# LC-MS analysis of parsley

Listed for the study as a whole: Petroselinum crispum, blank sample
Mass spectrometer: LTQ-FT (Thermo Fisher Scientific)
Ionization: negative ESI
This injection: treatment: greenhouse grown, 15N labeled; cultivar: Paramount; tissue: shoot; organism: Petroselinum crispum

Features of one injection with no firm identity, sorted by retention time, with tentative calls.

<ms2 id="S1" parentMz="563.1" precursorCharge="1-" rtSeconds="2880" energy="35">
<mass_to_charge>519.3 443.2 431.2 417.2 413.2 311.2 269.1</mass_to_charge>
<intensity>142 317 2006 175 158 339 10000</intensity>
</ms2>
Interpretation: Composition C26H27O14-; not identified further. A better scan would help confirm this.

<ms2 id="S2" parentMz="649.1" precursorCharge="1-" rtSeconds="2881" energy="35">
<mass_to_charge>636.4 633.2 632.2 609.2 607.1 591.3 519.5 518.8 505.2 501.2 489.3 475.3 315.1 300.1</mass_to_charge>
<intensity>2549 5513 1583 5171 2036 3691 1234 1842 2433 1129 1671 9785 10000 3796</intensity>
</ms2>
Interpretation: Tentative composition C29H29O17-. Another ion of the same compound would help confirm this.

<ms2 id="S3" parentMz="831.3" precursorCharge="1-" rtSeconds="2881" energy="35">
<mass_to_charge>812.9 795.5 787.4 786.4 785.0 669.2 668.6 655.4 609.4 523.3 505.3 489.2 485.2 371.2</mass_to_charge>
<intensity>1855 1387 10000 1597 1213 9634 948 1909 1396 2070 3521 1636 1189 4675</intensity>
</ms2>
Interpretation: Tentative composition C38H55O20-. A better scan would help confirm this.
